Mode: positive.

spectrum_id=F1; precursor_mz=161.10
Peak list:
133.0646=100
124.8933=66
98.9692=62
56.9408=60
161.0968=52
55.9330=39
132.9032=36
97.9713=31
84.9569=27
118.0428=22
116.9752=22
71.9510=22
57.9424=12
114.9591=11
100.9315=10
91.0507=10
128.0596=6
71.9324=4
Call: Likely inorganic or metal-containing ion. tR 4 s.

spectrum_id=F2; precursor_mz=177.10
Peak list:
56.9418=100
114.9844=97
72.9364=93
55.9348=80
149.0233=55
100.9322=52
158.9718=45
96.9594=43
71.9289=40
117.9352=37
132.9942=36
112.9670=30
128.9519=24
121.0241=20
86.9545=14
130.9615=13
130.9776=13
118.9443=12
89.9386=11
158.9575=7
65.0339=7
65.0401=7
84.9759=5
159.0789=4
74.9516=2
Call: Likely inorganic or metal-containing ion. tR 4 s.

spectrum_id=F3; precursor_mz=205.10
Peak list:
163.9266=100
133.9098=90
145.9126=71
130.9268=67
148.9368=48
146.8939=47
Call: Likely inorganic or metal-containing ion. A better scan would help confirm this. tR 4 s.

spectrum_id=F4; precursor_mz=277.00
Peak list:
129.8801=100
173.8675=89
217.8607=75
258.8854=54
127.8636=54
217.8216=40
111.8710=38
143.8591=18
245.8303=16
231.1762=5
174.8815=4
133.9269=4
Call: Likely inorganic or metal-containing ion. tR 4 s.

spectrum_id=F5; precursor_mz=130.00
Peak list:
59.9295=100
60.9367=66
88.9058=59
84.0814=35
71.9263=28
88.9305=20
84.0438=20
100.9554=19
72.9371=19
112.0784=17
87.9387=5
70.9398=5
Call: Likely inorganic or metal-containing ion. The spectrum may be mixed. tR 4 s.

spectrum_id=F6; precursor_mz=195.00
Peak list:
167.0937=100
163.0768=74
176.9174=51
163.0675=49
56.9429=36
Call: Likely inorganic or metal-containing ion. A better scan would help confirm this. tR 5 s.

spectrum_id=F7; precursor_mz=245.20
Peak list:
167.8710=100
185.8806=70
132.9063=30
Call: Likely inorganic or metal-containing ion. A better scan would help confirm this. tR 5 s.

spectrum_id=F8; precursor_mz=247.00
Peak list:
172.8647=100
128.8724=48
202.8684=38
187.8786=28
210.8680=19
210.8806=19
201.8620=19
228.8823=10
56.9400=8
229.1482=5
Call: Likely inorganic or metal-containing ion. tR 5 s.

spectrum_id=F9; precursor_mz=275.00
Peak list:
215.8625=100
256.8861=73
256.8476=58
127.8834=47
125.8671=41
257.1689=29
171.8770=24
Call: Likely inorganic or metal-containing ion. A better scan would help confirm this. tR 5 s.

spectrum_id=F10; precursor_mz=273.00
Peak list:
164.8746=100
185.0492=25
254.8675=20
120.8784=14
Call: Likely inorganic or metal-containing ion. A better scan would help confirm this. tR 5 s.

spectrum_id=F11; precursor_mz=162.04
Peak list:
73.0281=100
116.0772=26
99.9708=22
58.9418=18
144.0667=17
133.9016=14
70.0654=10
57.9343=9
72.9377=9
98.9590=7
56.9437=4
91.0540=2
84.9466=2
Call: Low-mass fragments fit 73.0281 C3H5O2+. No formula scored well. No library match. The spectrum may be mixed. tR 5 s.

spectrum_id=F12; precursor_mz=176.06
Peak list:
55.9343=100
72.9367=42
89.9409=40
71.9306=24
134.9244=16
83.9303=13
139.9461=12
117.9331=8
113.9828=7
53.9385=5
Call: Likely inorganic or metal-containing ion. tR 6 s.

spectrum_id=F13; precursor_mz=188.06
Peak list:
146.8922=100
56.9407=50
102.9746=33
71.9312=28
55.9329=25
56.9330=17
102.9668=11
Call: Likely inorganic or metal-containing ion. A better scan would help confirm this. tR 6 s.

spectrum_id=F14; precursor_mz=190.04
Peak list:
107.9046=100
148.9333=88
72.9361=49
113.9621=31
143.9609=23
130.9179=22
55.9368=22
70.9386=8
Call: Likely inorganic or metal-containing ion. tR 6 s.

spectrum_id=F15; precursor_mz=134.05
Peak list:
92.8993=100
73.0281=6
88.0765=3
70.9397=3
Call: Likely inorganic or metal-containing ion. A better scan would help confirm this. tR 6 s.

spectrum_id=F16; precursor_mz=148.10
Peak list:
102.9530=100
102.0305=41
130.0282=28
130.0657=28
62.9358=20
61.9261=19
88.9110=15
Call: Likely inorganic or metal-containing ion. A better scan would help confirm this. tR 6 s.

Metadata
Organism: Mus musculus
MS platform: ABI Sciex 5600 TripleTOF
Material: serum
Treatment: none (chow diet)
Genotype: Ahr heterozygous (Ahr+/-)
Study: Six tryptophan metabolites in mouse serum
